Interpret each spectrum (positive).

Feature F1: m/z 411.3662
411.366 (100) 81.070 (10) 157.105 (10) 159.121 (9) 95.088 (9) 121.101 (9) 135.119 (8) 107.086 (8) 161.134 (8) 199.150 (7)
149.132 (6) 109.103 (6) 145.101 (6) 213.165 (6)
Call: Ion formula C29H47O+; adduct and structure open. Class: Steroids and steroid derivatives. This scan alone may not settle the call. Estimated probability 0.95. RT 610 s.
Annotated peaks: 411.366 C29H47O+ (precursor); 213.165 C16H21+; 199.150 C15H19+; 161.134 C12H17+; 149.132 C11H17+; 145.101 C11H13+; 135.119 C10H15+; 121.101 C9H13+; 109.103 C8H13+; 107.086 C8H11+; 95.088 C7H11+; 81.070 C6H9+
Candidates for C29H46O [M+H]+, with the chance of each: 0.29 Stigmasta-3,5-dien-7-one, CCC(CCC(C)C1CCC2C3C(=O)C=C4C=CCCC4(C)C3CCC12C)C(C)C; 0.09 CCC(CCC(C)C1CCC2C3=CC=C4CC(O)C=CC4(C)C3CCC21C)C(C)C; 0.03 CCC(CCC(C)C1CCC2C3CC(=O)C4=CC=CCC4(C)C3CCC12C)C(C)C; 0.03 C=C1CCC(O)CC1=CC=C1CCCC2(C)C1CCC2C(C)C=CC(CC)C(C)C; 0.56 something else

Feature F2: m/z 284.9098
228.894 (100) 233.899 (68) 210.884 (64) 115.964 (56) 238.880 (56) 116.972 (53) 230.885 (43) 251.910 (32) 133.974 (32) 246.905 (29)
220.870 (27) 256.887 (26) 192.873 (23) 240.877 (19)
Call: Reads as inorganic or metal-containing ion. Estimated probability 0.80. RT 687 s.

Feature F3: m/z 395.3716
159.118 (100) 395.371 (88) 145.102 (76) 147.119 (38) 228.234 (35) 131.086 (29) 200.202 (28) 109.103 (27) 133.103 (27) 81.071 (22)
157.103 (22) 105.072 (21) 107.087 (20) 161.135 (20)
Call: Ion C29H47+, likely [M+H-2H2O]+ of C29H50O2; structure open. Class: Steroids and steroid derivatives. This scan alone may not settle the call. Estimated probability 0.79. RT 617 s.
Annotated peaks: 395.371 C29H47+ (precursor); 159.118 C12H15+; 157.103 C12H13+; 147.119 C11H15+; 145.102 C11H13+; 133.103 C10H13+; 131.086 C10H11+; 109.103 C8H13+; 107.087 C8H11+; 105.072 C8H9+; 81.071 C6H9+

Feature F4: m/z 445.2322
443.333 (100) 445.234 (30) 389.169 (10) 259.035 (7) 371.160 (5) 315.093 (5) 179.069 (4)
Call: Best ion formula, uncertain: C20H39NaO7P+. Much of the strong signal is not assigned to this ion. RT 709 s.

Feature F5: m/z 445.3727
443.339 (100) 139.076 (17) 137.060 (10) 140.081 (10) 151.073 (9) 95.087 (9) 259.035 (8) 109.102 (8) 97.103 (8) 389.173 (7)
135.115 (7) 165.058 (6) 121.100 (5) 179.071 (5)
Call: Best ion formula, uncertain: C29H49O3+. This scan alone may not settle the call. Much of the strong signal is not assigned to this ion. RT 612 s.

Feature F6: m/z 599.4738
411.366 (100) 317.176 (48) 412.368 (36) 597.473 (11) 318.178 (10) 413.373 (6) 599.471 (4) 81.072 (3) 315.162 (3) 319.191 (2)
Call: Ion C38H63O5+, likely [M+H]+ of C38H62O5; structure open. Estimated probability 0.73. RT 611 s.
Annotated peaks: 599.471 C38H63O5+ (precursor); 411.366 C29H47O+; 317.176 C19H25O4+
Candidates for C38H62O5 [M+H]+, with the chance of each: 0.15 CCC(CCC(C)C1CCC2C3C(=O)C=C4CC(OC(=O)CCCCCCCC(=O)O)CCC4(C)C3CCC12C)C(C)C (in silico); 0.85 something else

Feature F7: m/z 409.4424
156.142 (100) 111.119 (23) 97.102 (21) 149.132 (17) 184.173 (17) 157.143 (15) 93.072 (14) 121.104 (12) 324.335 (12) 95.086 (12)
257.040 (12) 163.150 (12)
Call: Low-mass fragments fit 163.150 C12H19+, 97.102 C7H13+, 93.072 C7H9+. RT 630 s.

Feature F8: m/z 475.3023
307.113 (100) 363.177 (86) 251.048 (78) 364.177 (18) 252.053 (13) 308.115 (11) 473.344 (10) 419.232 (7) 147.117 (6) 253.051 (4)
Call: Ion C28H44O4P+, likely [M+H]+ of C28H43O4P; structure open. RT 601 s.

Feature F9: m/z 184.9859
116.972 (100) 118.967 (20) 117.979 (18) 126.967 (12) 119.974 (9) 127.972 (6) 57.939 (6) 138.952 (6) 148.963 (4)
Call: Reads as inorganic or metal-containing ion. Estimated probability 0.80. RT 683 s.

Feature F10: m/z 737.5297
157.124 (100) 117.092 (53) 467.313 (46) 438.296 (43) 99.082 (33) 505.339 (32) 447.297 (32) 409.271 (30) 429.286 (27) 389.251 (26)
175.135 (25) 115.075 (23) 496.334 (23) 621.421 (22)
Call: Tentatively the lipid SM 36:6;O3 (C41H73N2O7P, [M+H]+). This scan alone may not settle the call. Estimated probability 0.60. RT 611 s.
Annotated peaks: 621.421 C38H58N2O3P+; 447.297 C22H44N2O5P+; 438.296 C21H45NO6P+; 157.124 C9H17O2+; 117.092 C6H13O2+; 115.075 C6H11O2+; 99.082 C6H11O+

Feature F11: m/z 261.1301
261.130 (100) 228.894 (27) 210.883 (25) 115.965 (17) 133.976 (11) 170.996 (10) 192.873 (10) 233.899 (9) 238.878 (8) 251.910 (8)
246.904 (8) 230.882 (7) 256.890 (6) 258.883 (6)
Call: Reads as inorganic or metal-containing ion. Estimated probability 0.80. RT 719 s.

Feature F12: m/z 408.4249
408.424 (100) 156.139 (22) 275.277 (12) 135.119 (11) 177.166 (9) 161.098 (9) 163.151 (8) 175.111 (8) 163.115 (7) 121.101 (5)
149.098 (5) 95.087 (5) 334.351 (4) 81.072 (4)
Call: Best ion formula, uncertain: C27H54NO+. This scan alone may not settle the call. RT 632 s.

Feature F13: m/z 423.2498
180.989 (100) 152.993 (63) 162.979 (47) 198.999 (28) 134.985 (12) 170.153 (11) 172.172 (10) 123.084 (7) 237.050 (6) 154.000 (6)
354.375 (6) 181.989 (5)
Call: Tentatively dibutyl 2-dibutoxyphosphorylbutanedioate, CCCCOC(=O)CC(C(=O)OCCCC)P(=O)(OCCCC)OCCCC (C20H39O7P, [M+H]+). Class: Organic phosphonic acids and derivatives. Estimated probability 0.62. RT 659 s.
Annotated peaks: 237.050 C8H14O6P+; 198.999 C4H8O7P+; 180.989 C4H6O6P+; 162.979 C4H4O5P+; 152.993 C3H6O5P+; 134.985 C3H4O4P+
Candidates for C20H39O7P [M+H]+, with the chance of each: 0.62 dibutyl 2-dibutoxyphosphorylbutanedioate, CCCCOC(=O)CC(C(=O)OCCCC)P(=O)(OCCCC)OCCCC; 0.38 something else

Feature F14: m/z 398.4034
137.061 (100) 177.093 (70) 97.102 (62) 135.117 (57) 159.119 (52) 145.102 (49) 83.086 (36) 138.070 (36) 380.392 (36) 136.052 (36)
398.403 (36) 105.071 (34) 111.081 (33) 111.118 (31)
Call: Ion formula C25H52NO2+; adduct and structure open. This scan alone may not settle the call. Estimated probability 0.91. RT 608 s.
Annotated peaks: 398.403 C25H52NO2+ (precursor); 380.392 C25H50NO+ (loss of H2O); 135.117 C10H15+; 111.118 C8H15+; 111.081 C7H11O+; 105.071 C8H9+; 97.102 C7H13+; 83.086 C6H11+

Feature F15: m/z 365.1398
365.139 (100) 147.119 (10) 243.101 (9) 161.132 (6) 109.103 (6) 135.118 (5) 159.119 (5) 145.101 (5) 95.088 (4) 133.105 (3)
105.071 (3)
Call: Best ion formula, uncertain: C20H22NaO5+. This scan alone may not settle the call. Estimated probability 0.68. RT 594 s.
Annotated peaks: 365.139 C20H22NaO5+ (precursor); 159.119 C12H15+; 147.119 C11H15+; 145.101 C11H13+; 135.118 C10H15+; 109.103 C8H13+; 105.071 C8H9+

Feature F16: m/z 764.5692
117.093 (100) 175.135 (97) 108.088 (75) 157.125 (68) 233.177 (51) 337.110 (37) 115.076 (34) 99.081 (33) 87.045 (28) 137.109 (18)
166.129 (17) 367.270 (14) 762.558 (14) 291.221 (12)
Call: Tentatively the lipid PC O-36:6 (C44H78NO7P, [M+H]+). This scan alone may not settle the call. Estimated probability 0.53. RT 578 s.
Annotated peaks: 233.177 C12H25O4+; 175.135 C9H19O3+; 117.093 C6H13O2+; 115.076 C6H11O2+; 99.081 C6H11O+; 87.045 C4H7O2+

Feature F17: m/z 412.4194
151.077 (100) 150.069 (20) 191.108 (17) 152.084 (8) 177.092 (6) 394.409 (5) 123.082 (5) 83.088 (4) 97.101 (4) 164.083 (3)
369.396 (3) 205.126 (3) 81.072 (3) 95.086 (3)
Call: Formula candidates: C26H54NO2+, score 0.66. The first would be C26H53NO2 as [M+H]+. Assuming C26H54NO2+: peaks explained: 394.409 C26H52NO+, 123.082 C8H11O+. RT 625 s.

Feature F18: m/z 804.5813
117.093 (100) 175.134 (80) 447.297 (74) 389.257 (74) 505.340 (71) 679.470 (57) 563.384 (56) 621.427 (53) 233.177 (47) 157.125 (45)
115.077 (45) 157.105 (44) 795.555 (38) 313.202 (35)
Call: Low-mass fragments fit 117.093 C6H13O2+, 115.077 C6H11O2+. RT 591 s.

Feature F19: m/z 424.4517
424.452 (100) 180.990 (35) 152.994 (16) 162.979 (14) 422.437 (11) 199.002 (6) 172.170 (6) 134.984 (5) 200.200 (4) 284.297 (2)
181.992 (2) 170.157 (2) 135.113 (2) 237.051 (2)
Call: Ion formula C28H58NO+; adduct and structure open. This scan alone may not settle the call. RT 657 s.

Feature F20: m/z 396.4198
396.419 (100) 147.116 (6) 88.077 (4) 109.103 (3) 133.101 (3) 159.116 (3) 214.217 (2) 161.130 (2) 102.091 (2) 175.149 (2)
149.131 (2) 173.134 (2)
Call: Best ion formula, uncertain: C26H54NO+. This scan alone may not settle the call. RT 662 s.

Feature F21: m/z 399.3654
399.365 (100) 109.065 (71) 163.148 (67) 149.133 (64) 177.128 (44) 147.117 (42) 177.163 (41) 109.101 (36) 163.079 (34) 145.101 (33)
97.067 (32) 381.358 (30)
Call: Best ion formula, uncertain: C28H47O+. Class: Steroids and steroid derivatives. Estimated probability 0.72. RT 632 s.
Annotated peaks: 399.365 C28H47O+ (precursor); 177.163 C13H21+; 177.128 C12H17O+; 163.148 C12H19+; 149.133 C11H17+; 147.117 C11H15+; 145.101 C11H13+; 109.101 C8H13+; 109.065 C7H9O+; 97.067 C6H9O+
Candidates for C28H46O [M+H]+, with the chance of each: 0.16 CC(C)CCCC(C)C1CCC2C3CC=C4C5CC(CC4(C)C3CCC12C)C5O; 0.06 22-Dihydroergocalciferol, C=C1CCC(O)CC1=CC=C1CCCC2(C)C1CCC2C(C)CCC(C)C(C)C; 0.06 ergost-7-en-3-one, CC(C)C(C)CCC(C)C1CCC2C3=CCC4CC(=O)CCC4(C)C3CCC21C; 0.05 24-methylcholesta-5,23E-dien-3beta-ol, CC(=CCC(C)C1CCC2C3CC=C4CC(O)CCC4(C)C3CCC12C)C(C)C; 0.67 something else

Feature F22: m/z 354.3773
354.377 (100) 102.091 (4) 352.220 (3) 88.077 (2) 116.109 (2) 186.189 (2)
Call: Ion C23H48NO+, likely [M+H]+ of C23H47NO; structure open. Class: Fatty Acyls. This scan alone may not settle the call. Estimated probability 0.87. RT 606 s.
Annotated peaks: 354.377 C23H48NO+ (precursor); 116.109 C6H14NO+; 102.091 C5H12NO+; 88.077 C4H10NO+
Candidates for C23H47NO [M+H]+, with the chance of each: 0.09 N,N-dimethylhenicosanamide, CCCCCCCCCCCCCCCCCCCCC(=O)N(C)C; 0.03 N-methyldocosanamide, CCCCCCCCCCCCCCCCCCCCCC(=O)NC; 0.88 something else

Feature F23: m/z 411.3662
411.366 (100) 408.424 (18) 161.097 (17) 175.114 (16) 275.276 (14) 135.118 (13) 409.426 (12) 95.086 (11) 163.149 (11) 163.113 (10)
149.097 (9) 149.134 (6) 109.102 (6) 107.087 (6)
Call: Ion C29H47O+, likely [M+H]+ of C29H46O; structure open. Class: Steroids and steroid derivatives. This scan alone may not settle the call. Estimated probability 0.74. RT 633 s.
Annotated peaks: 411.366 C29H47O+ (precursor); 275.276 C20H35+; 175.114 C12H15O+; 163.149 C12H19+; 163.113 C11H15O+; 161.097 C11H13O+; 149.134 C11H17+; 149.097 C10H13O+; 135.118 C10H15+; 109.102 C8H13+; 107.087 C8H11+; 95.086 C7H11+
Candidates for C29H46O [M+H]+, with the chance of each: 0.32 Stigmasta-4,6-dien-3-one, CCC(CCC(C)C1CCC2C3C=CC4=CC(=O)CCC4(C)C3CCC12C)C(C)C; 0.06 Stigmasta-3,5-dien-7-one, CCC(CCC(C)C1CCC2C3C(=O)C=C4C=CCCC4(C)C3CCC12C)C(C)C; 0.62 something else

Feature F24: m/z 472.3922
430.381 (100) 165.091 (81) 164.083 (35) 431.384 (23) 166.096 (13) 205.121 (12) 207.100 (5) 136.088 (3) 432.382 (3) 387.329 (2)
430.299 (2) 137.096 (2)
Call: Formula candidates: C29H50N3O2+, score 0.28. Mass differences fit C2H2O to 430.381. RT 657 s.

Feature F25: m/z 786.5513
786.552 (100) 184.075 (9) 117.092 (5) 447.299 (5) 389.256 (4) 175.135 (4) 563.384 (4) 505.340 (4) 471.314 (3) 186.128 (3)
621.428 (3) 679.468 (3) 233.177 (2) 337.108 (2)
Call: Best ion formula, uncertain: C44H78NNaO7P+. This ion alone may not settle the call. Estimated probability 0.75. RT 578 s.
Annotated peaks: 786.552 C44H78NNaO7P+ (precursor); 117.092 C6H13O2+

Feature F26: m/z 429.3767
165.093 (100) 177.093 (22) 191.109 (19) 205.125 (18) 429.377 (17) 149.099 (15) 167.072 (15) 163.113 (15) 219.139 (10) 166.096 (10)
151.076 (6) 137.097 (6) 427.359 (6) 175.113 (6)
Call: Ion C29H49O2+, likely [M+H]+ of C29H48O2; structure open. Class: Prenol lipids. This scan alone may not settle the call. Estimated probability 0.78. RT 610 s.
Annotated peaks: 429.377 C29H49O2+ (precursor); 219.139 C14H19O2+; 205.125 C13H17O2+; 191.109 C12H15O2+; 177.093 C11H13O2+; 175.113 C12H15O+; 165.093 C10H13O2+; 163.113 C11H15O+; 151.076 C9H11O2+; 137.097 C9H13O+
Candidates for C29H48O2 [M+H]+, with the chance of each: 0.17 Cc1c(C)c2c(c(C)c1O)CCC(C)(C=CCC(C)CCCC(C)CCCC(C)C)O2; 0.05 Cc1c(C)c2c(c(C)c1O)CCC(C)(CCCC(C)CCCC(C)CCC1CC1C)O2; 0.04 C=C(C)C(CCC(C)CCCC(C)C)CCC1(C)CCc2c(C)c(O)c(C)c(C)c2O1; 0.03 CCCCCCCCCCCCCC=CCC1(C)CCc2c(C)c(O)c(C)c(C)c2O1; 0.71 something else

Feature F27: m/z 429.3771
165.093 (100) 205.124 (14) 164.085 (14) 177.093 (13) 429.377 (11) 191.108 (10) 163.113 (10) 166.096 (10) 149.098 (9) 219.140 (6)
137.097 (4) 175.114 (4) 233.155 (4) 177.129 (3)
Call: Ion C29H49O2+, likely [M+H]+ of C29H48O2; structure open. Class: Prenol lipids. Estimated probability 0.74. RT 636 s.
Annotated peaks: 429.377 C29H49O2+ (precursor); 219.140 C14H19O2+; 205.124 C13H17O2+; 191.108 C12H15O2+; 177.093 C11H13O2+; 175.114 C12H15O+; 165.093 C10H13O2+; 163.113 C11H15O+; 149.098 C10H13O+; 137.097 C9H13O+
Candidates for C29H48O2 [M+H]+, with the chance of each: 0.30 C=C(C)CCCC(C)CCCC(C)CCCC1(C)CCc2c(C)c(O)c(C)c(C)c2O1; 0.03 C=C(C)C(CCC(C)CCCC(C)C)CCC1(C)CCc2c(C)c(O)c(C)c(C)c2O1; 0.67 something else

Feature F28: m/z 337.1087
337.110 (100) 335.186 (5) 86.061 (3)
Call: Best ion formula, uncertain: C18H18NaO5+. This scan alone may not settle the call. RT 581 s.

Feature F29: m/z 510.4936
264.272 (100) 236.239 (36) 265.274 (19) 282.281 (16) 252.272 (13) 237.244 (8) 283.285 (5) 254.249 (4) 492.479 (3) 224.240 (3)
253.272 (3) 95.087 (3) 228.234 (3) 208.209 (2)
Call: Tentatively the lipid Cer 32:1;O2 (C32H63NO3, [M+H]+). Estimated probability 0.59. RT 617 s.
Annotated peaks: 282.281 C18H36NO+; 264.272 C18H34N+; 254.249 C16H32NO+; 252.272 C17H34N+; 236.239 C16H30N+

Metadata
Sample origin: Homo sapiens
Instrument: maXis
Preparation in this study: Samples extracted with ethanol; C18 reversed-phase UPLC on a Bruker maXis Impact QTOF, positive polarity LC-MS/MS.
Clinical group: healthy late preterm infant
Material: feces
Method: C18 RP-UPLC maXis Impact positive mode
